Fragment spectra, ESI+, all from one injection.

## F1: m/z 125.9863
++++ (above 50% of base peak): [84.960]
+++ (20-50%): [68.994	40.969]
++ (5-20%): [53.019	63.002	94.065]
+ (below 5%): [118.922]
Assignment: Reads as inorganic or metal-containing ion. A better scan would help confirm this. Confidence 0.74. RT = 0.1 min

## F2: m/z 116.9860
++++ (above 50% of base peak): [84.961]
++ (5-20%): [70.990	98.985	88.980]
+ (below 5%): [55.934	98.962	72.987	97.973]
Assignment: Reads as inorganic or metal-containing ion. Confidence 0.80. RT = 0.2 min

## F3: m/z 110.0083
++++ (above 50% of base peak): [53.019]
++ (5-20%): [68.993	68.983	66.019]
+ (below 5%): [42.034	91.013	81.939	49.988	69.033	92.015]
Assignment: Reads as inorganic or metal-containing ion. A better scan would help confirm this. Confidence 0.78. RT = 0.3 min

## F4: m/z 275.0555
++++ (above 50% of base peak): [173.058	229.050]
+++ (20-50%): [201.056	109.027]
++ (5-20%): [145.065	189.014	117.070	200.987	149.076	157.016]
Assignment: C14H11O6+; most likely C14H10O6 as [M+H]+. No structure assigned. Confidence 0.73. RT = 0.6 min.
Peaks: 109.027 C6H5O2+; 145.065 C10H9O+; 173.058 C11H9O2+; 201.056 C12H9O3+ (C2H2O3 lost); 229.050 C13H9O4+ (CH2O2 lost)

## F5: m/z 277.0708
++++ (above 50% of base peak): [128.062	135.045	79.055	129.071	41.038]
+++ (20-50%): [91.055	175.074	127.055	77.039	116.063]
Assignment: C14H13O6+; most likely C14H12O6 as [M+H]+. No structure assigned. Confidence 0.77. RT = 0.8 min.
Peaks: 41.038 C3H5+; 77.039 C6H5+; 79.055 C6H7+; 91.055 C7H7+; 127.055 C10H7+; 129.071 C10H9+; 135.045 C8H7O2+; 175.074 C11H11O2+

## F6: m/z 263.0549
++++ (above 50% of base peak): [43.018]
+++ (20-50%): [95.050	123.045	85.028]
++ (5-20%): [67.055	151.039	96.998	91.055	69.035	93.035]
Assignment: Tentative composition C13H11O6+. Confidence 0.71. RT = 0.9 min.
Structure candidates for C13H10O6 [M+H]+, most likely first: CC1=CC(=O)C(=Cc2c(O)cc(C)oc2=O)C(=O)O1 (30%); none of these (70%)
Peaks: 43.018 C2H3O+; 67.055 C5H7+; 69.035 C4H5O+; 85.028 C4H5O2+; 91.055 C7H7+; 93.035 C6H5O+; 95.050 C6H7O+; 123.045 C7H7O2+; 151.039 C8H7O3+

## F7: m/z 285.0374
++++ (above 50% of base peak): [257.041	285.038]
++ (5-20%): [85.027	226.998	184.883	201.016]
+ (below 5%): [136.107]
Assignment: C13H10NaO6+; most likely C13H10O6 as [M+Na]+. No structure assigned. Another ion of the same compound would help confirm this. Confidence 0.84. RT = 0.9 min.
Peaks: 257.041 C12H10NaO5+ (CO lost); 285.038 C13H10NaO6+ (precursor)

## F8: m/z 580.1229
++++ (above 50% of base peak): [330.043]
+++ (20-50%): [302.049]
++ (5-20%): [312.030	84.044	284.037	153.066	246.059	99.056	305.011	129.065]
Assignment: Tentative composition C24H26N3O12S+. Confidence 0.74. RT = 1.0 min.
Peaks: 84.044 C4H6NO+; 99.056 C4H7N2O+; 129.065 C5H9N2O2+; 153.066 C7H9N2O2+

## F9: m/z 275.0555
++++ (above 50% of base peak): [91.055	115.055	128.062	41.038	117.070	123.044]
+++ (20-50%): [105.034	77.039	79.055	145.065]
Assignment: Tentative composition C14H11O6+. Confidence 0.74. RT = 1.5 min.
Peaks: 41.038 C3H5+; 77.039 C6H5+; 79.055 C6H7+; 91.055 C7H7+; 105.034 C7H5O+; 115.055 C9H7+; 123.044 C7H7O2+; 145.065 C10H9O+

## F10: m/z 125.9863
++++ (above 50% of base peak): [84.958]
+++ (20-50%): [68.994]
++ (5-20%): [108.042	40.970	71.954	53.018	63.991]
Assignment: Reads as inorganic or metal-containing ion. A better scan would help confirm this. Confidence 0.67. RT = 1.9 min

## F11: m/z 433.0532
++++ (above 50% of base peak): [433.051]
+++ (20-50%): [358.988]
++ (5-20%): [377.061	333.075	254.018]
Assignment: C21H14NaO9+; most likely C21H14O9 as [M+Na]+. No structure assigned. Another ion of the same compound would help confirm this. Confidence 0.72. RT = 2.0 min

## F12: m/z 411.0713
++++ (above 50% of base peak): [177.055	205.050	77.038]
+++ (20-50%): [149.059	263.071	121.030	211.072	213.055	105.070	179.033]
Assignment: C21H15O9+; most likely C21H14O9 as [M+H]+. No structure assigned. A better scan would help confirm this. Confidence 0.83. RT = 2.0 min.
Peaks: 77.038 C6H5+; 121.030 C7H5O2+; 149.059 C9H9O2+; 177.055 C10H9O3+; 179.033 C9H7O4+; 205.050 C11H9O4+; 213.055 C13H9O3+; 263.071 C17H11O3+

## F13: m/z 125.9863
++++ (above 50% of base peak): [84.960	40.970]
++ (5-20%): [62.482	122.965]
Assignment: Reads as inorganic or metal-containing ion. A better scan would help confirm this. Confidence 0.71. RT = 2.2 min

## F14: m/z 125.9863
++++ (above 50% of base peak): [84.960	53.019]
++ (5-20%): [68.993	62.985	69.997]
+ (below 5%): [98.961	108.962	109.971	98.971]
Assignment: Reads as inorganic or metal-containing ion. A better scan would help confirm this. Confidence 0.69. RT = 2.4 min

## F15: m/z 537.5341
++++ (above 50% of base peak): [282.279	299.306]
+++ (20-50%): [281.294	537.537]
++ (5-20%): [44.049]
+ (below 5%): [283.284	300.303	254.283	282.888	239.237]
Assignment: [M+H]+ of C34H68N2O2; probably N-[2-(hexadecanoylamino)ethyl]hexadecanamide, CCCCCCCCCCCCCCCC(=O)NCCNC(=O)CCCCCCCCCCCCCCC or a near isomer. Likely class: Fatty Acyls. Confidence 0.72. RT = 2.7 min.
Structure candidates for C34H68N2O2 [M+H]+, most likely first: N-[2-(hexadecanoylamino)ethyl]hexadecanamide, CCCCCCCCCCCCCCCC(=O)NCCNC(=O)CCCCCCCCCCCCCCC (72%); 2-hexyl-N-[2-(2-hexyldecanoylamino)ethyl]decanamide, CCCCCCCCC(CCCCCC)C(=O)NCCNC(=O)C(CCCCCC)CCCCCCCC (4%); none of these (24%)
Peaks: 44.049 C2H6N+; 281.294 C18H37N2+; 282.279 C18H36NO+; 299.306 C18H39N2O+; 537.537 C34H69N2O2+ (precursor)

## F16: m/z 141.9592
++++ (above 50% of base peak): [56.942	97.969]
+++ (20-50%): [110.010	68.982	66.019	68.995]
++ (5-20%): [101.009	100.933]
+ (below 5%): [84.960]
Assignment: Reads as inorganic or metal-containing ion. A better scan would help confirm this. Confidence 0.60. RT = 3.2 min

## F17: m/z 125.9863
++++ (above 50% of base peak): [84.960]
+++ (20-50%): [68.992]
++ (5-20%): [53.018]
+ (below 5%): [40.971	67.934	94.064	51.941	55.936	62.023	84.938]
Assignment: Reads as inorganic or metal-containing ion. A better scan would help confirm this. Confidence 0.78. RT = 3.2 min

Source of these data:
Sample origin: Penicillium atrosanguineum
MS platform: 6545 Q-TOF LC/MS
Study design: Wild type Penicillium species were grown on different media to find what triggers production of the pigment phoenicin. Runs cover several media for P. atrosanguineum, and CY30 versus CY90 media for four species.
Time: 11 days
Medium: CY90
Strain: 34669
Genotype: wild type
Extract: diluted in acetonitrile
Title: Phoenicin switch: Penicillium atrosanguineum on various growth media dataset 2
Repository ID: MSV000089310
